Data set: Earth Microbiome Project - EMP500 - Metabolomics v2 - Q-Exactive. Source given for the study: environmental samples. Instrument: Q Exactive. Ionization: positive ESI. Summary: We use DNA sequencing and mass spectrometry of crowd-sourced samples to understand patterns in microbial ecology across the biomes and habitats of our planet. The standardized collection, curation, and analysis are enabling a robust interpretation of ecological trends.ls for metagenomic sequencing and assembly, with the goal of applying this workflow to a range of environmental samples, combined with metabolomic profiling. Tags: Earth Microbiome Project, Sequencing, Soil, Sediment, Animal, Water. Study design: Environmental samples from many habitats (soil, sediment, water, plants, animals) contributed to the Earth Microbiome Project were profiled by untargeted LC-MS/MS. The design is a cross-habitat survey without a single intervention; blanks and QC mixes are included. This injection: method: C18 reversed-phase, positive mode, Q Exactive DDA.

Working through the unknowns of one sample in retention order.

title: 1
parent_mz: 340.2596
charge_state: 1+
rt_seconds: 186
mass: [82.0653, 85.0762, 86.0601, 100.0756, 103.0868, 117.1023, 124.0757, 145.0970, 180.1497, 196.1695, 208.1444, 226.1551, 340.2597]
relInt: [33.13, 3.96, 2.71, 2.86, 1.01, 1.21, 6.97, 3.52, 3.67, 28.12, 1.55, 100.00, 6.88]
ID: Ion formula probably C18H34N3O3+.
Ranked candidates for C18H33N3O3 [M+H]+: CNC(=O)CC1CCN(C(=O)NCCOC2CCCCC2C)CC1: 0.13; something else: 0.87
Peaks: m/z 82.0653 C5H8N+; m/z 124.0757 C7H10NO+; m/z 196.1695 C12H22NO+; m/z 226.1551 C11H20N3O2+; m/z 340.2597 C18H34N3O3+ (precursor)

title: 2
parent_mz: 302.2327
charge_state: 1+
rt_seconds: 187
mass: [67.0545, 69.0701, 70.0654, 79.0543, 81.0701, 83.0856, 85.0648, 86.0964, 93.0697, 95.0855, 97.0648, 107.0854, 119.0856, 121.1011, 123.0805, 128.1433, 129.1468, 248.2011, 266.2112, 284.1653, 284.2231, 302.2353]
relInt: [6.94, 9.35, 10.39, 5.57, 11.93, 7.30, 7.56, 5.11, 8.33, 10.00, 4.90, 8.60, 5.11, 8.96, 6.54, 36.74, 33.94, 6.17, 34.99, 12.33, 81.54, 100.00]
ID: Neutral losses: H2O to 284.2231, 2 H2O to 266.2112. By mass alone: 128.1433 C8H18N+, 97.0648 C6H9O+, 95.0855 C7H11+, 93.0697 C7H9+, 86.0964 C5H12N+, 85.0648 C5H9O+, 83.0856 C6H11+, 81.0701 C6H9+, 79.0543 C6H7+, 70.0654 C4H8N+, 69.0701 C5H9+, 67.0545 C5H7+.

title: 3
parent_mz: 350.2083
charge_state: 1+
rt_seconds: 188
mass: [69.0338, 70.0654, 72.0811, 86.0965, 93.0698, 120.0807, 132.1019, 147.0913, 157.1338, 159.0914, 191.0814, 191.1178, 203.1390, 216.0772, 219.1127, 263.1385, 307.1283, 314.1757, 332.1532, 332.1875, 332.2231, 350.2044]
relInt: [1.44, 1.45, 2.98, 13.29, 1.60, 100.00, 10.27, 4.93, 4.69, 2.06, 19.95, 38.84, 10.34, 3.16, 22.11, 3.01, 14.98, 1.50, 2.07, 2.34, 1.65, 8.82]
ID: [M+H]+ of C18H27N3O4; a weak lead is Ala-Phe-Ile, CCC(C)C(NC(=O)C(Cc1ccccc1)NC(=O)C(C)N)C(=O)O or something close to it.
Ranked candidates for C18H27N3O4 [M+H]+: Ala-Phe-Leu, CC(C)CC(NC(=O)C(Cc1ccccc1)NC(=O)C(C)N)C(=O)O: 0.16; Ala-Phe-Ile, CCC(C)C(NC(=O)C(Cc1ccccc1)NC(=O)C(C)N)C(=O)O: 0.12; something else: 0.72
Peaks: m/z 86.0965 C5H12N+; m/z 120.0807 C8H10N+; m/z 132.1019 C6H14NO2+; m/z 147.0913 C9H11N2+; m/z 157.1338 C8H17N2O+; m/z 191.0814 C10H11N2O2+; m/z 191.1178 C11H15N2O+; m/z 203.1390 C9H19N2O3+; m/z 219.1127 C12H15N2O2+; m/z 350.2044 C18H28N3O4+ (precursor)

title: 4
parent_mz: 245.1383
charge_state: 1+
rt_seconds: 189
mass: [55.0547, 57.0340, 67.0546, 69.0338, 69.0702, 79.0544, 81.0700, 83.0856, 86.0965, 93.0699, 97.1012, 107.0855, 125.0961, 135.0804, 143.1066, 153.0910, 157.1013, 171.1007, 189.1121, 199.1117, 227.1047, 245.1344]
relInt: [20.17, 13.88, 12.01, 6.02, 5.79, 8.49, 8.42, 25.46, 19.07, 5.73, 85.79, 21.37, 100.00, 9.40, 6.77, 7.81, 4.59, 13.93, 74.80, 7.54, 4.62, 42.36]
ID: Neutral losses: C6H10O5 to 83.0856. By mass alone: 153.0910 C9H13O2+, 143.1066 C8H15O2+, 125.0961 C8H13O+, 107.0855 C8H11+, 97.1012 C7H13+, 93.0699 C7H9+, 86.0965 C5H12N+, 83.0856 C6H11+, 81.0700 C6H9+, 79.0544 C6H7+, 69.0702 C5H9+, 69.0338 C4H5O+, 67.0546 C5H7+, 57.0340 C3H5O+.

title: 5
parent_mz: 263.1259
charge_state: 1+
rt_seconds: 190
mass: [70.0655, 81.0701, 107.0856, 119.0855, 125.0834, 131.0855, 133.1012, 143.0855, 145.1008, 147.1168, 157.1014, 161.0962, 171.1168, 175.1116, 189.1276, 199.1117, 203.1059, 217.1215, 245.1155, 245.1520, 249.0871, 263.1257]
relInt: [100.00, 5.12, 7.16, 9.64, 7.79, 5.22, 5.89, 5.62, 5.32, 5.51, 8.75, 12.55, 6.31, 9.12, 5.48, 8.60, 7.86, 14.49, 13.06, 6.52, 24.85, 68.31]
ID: Neutral losses: H2O to 245.1155, CH2O2 to 217.1215. By mass alone: 171.1168 C13H15+, 143.0855 C11H11+, 131.0855 C10H11+, 119.0855 C9H11+, 107.0856 C8H11+, 81.0701 C6H9+, 70.0655 C4H8N+.

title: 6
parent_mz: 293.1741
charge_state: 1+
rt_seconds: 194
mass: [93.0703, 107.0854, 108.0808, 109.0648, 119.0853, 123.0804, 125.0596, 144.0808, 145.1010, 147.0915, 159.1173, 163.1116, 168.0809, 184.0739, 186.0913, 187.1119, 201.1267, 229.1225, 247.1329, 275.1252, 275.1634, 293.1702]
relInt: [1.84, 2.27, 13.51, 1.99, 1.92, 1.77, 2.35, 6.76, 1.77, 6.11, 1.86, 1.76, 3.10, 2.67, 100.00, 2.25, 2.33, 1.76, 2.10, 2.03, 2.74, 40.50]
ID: Ion formula probably C17H25O4+. This scan alone may not settle the call. Much of the strong signal is not assigned to this ion.

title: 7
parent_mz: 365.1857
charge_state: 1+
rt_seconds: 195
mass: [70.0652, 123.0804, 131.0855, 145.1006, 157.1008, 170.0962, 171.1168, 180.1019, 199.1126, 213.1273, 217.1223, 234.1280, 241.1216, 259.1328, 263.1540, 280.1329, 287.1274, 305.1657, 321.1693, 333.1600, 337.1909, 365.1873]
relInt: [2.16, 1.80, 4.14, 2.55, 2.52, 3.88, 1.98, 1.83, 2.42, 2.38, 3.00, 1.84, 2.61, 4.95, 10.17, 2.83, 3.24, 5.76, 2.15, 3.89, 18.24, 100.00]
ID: Ion formula probably C22H25N2O3+.
Peaks: m/z 70.0652 C4H8N+; m/z 123.0804 C8H11O+; m/z 131.0855 C10H11+; m/z 157.1008 C12H13+; m/z 170.0962 C12H12N+; m/z 171.1168 C13H15+; m/z 180.1019 C10H14NO2+; m/z 199.1126 C14H15O+; m/z 213.1273 C15H17O+; m/z 217.1223 C14H17O2+; m/z 234.1280 C17H16N+; m/z 241.1216 C16H17O2+; m/z 259.1328 C16H19O3+; m/z 263.1540 C18H19N2+; m/z 280.1329 C18H18NO2+ (loss of C4H7NO); m/z 305.1657 C20H21N2O+ (loss of C2H4O2); m/z 333.1600 C21H21N2O2+ (loss of CH4O); m/z 337.1909 C21H25N2O2+ (loss of CO); m/z 365.1873 C22H25N2O3+ (precursor)

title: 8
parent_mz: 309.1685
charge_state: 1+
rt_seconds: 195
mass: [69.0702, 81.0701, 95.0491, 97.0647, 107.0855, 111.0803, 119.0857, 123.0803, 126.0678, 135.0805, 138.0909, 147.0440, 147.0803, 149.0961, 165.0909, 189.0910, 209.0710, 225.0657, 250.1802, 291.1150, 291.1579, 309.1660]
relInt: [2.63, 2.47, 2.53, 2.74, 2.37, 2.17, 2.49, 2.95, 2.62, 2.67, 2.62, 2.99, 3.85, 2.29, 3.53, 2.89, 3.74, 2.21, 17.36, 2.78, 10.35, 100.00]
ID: Neutral losses: H2O to 291.1579. By mass alone: 149.0961 C10H13O+, 138.0909 C8H12NO+, 135.0805 C9H11O+, 123.0803 C8H11O+, 119.0857 C9H11+, 111.0803 C7H11O+, 107.0855 C8H11+, 97.0647 C6H9O+, 95.0491 C6H7O+, 81.0701 C6H9+, 69.0702 C5H9+.

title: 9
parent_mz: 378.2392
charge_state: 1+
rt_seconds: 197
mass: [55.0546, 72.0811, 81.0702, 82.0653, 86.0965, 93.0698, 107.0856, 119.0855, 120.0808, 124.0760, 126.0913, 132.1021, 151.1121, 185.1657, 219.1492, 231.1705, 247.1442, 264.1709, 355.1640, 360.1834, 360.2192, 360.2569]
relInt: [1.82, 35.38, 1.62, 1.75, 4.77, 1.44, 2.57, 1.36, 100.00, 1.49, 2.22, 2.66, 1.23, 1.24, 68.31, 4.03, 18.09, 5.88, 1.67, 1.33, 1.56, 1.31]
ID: [M+H]+ of C20H31N3O4; a weak lead is Phe-Leu-Val, CC(C)CC(NC(=O)C(N)Cc1ccccc1)C(=O)NC(C(=O)O)C(C)C or something close to it. Likely class: Polypeptides.
Peaks: m/z 72.0811 C4H10N+; m/z 86.0965 C5H12N+; m/z 120.0808 C8H10N+; m/z 219.1492 C13H19N2O+; m/z 231.1705 C11H23N2O3+; m/z 247.1442 C14H19N2O2+; m/z 264.1709 C14H22N3O2+

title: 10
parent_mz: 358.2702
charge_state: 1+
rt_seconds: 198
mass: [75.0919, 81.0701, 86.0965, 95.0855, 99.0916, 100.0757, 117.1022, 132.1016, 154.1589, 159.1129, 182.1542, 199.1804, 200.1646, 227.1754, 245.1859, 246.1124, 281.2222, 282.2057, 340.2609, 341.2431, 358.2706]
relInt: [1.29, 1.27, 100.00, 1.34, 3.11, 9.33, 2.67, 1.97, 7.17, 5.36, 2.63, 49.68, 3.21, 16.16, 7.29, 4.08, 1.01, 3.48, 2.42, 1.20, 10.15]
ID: Ion C18H36N3O4+, likely [M+H]+ of C18H35N3O4; structure open.
Ranked candidates for C18H35N3O4 [M+H]+: Leu-leu-leu, CC(C)CC(N)C(=O)NC(CC(C)C)C(=O)NC(CC(C)C)C(=O)O: 0.15; Ile-Ile-Ile, CCC(C)C(N)C(=O)NC(C(=O)NC(C(=O)O)C(C)CC)C(C)CC: 0.04; something else: 0.81
Peaks: m/z 86.0965 C5H12N+; m/z 100.0757 C5H10NO+; m/z 154.1589 C10H20N+; m/z 199.1804 C11H23N2O+; m/z 227.1754 C12H23N2O2+; m/z 245.1859 C12H25N2O3+; m/z 358.2706 C18H36N3O4+ (precursor)

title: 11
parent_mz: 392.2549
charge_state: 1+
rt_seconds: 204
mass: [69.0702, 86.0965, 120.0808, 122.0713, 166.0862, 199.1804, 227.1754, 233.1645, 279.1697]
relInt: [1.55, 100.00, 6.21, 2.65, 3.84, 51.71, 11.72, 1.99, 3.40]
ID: [M+H]+ of C21H33N3O4; a weak lead is Leu-Leu-Phe, CC(C)CC(N)C(=O)NC(CC(C)C)C(=O)NC(Cc1ccccc1)C(=O)O or something close to it. Likely class: Polypeptides.
Ranked candidates for C21H33N3O4 [M+H]+: Leu-Leu-Phe, CC(C)CC(N)C(=O)NC(CC(C)C)C(=O)NC(Cc1ccccc1)C(=O)O: 0.21; Ile-Leu-Phe, CCC(C)C(N)C(=O)NC(CC(C)C)C(=O)NC(Cc1ccccc1)C(=O)O: 0.05; Leu-Ile-Phe, CCC(C)C(NC(=O)C(N)CC(C)C)C(=O)NC(Cc1ccccc1)C(=O)O: 0.05; Ile-Ile-Phe, CCC(C)C(N)C(=O)NC(C(=O)NC(Cc1ccccc1)C(=O)O)C(C)CC: 0.04; something else: 0.65
Peaks: m/z 86.0965 C5H12N+; m/z 120.0808 C8H10N+; m/z 199.1804 C11H23N2O+; m/z 227.1754 C12H23N2O2+

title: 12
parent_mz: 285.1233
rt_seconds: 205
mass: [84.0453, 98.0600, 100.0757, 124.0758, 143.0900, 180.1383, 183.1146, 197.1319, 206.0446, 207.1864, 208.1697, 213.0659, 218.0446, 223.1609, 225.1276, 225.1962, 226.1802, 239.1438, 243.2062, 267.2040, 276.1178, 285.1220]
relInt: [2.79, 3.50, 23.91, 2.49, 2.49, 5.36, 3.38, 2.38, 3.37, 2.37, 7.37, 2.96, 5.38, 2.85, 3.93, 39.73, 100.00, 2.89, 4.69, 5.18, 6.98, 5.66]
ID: Composition C16H17N2O3+; not identified further. This scan alone may not settle the call.

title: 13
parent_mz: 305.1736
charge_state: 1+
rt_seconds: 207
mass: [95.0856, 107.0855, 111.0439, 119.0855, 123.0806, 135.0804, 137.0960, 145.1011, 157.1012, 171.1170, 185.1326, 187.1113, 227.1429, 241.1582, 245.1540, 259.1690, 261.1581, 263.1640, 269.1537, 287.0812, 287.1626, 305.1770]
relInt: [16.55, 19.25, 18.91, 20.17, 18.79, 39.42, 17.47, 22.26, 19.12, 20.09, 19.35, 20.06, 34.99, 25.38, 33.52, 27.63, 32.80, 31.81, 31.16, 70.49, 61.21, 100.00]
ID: Neutral losses: H2O to 287.1626, 2 H2O to 269.1537, C2H2O to 263.1640, CH2O2 to 259.1690. By mass alone: 171.1170 C13H15+, 157.1012 C12H13+, 137.0960 C9H13O+, 135.0804 C9H11O+, 123.0806 C8H11O+, 119.0855 C9H11+, 111.0439 C6H7O2+, 107.0855 C8H11+, 95.0856 C7H11+.

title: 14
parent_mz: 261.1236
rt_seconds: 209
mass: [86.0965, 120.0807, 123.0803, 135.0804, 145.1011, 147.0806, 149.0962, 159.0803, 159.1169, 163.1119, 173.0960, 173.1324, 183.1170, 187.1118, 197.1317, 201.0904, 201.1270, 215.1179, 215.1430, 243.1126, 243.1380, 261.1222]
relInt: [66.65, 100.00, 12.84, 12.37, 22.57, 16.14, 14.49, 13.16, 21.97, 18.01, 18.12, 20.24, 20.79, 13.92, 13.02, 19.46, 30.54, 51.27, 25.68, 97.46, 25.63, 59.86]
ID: [M+H]+ of C14H16N2O3; a weak lead is cyclo(-L-Phe-D-6-Hyp), O=C1C(Cc2ccccc2)N=C(O)C2(O)CCCN12 or something close to it.
Ranked candidates for C14H16N2O3 [M+H]+: cyclo(-L-Phe-D-6-Hyp), O=C1C(Cc2ccccc2)N=C(O)C2(O)CCCN12: 0.39; 3S-hydroxylcyclo(S-Pro-S-Phe), O=C1NC(Cc2ccccc2)C(=O)N2C(O)CCC12: 0.20; cyclo(Phe-4-Hyp), O=C1C(Cc2ccccc2)N=C(O)C2CC(O)CN12: 0.07; Penicillatide B, O=C1NC(O)(Cc2ccccc2)C(=O)N2CCCC12: 0.06; O=C1NC(Cc2ccccc2)C(=O)N2CCC(O)C12: 0.04; something else: 0.24
Peaks: m/z 86.0965 C5H12N+; m/z 120.0807 C8H10N+; m/z 123.0803 C8H11O+; m/z 135.0804 C9H11O+; m/z 147.0806 C10H11O+; m/z 149.0962 C10H13O+; m/z 159.0803 C11H11O+; m/z 163.1119 C11H15O+ (loss of C3H2N2O2); m/z 173.0960 C12H13O+ (loss of C2H4N2O2); m/z 187.1118 C13H15O+ (loss of CH2N2O2); m/z 201.0904 C13H13O2+ (loss of CH4N2O); m/z 215.1179 C13H15N2O+ (loss of CH2O2); m/z 243.1126 C14H15N2O2+ (loss of H2O); m/z 261.1222 C14H17N2O3+ (precursor)

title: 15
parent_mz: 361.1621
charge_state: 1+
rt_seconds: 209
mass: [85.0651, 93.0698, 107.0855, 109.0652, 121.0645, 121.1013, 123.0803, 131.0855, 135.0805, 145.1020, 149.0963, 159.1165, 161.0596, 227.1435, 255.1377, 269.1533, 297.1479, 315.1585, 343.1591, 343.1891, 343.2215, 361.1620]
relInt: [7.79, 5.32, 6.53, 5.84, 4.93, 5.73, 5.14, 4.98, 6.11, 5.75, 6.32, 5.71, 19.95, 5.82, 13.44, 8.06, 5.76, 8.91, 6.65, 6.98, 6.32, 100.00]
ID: Ion formula probably C18H26NaO6+.
Peaks: m/z 85.0651 C5H9O+; m/z 93.0698 C7H9+; m/z 107.0855 C8H11+; m/z 109.0652 C7H9O+; m/z 121.0645 C8H9O+; m/z 123.0803 C8H11O+; m/z 131.0855 C10H11+; m/z 135.0805 C9H11O+; m/z 149.0963 C10H13O+; m/z 161.0596 C10H9O2+; m/z 227.1435 C16H19O+; m/z 255.1377 C17H19O2+; m/z 269.1533 C18H21O2+ (loss of H5NaO4); m/z 361.1620 C18H26NaO6+ (precursor)
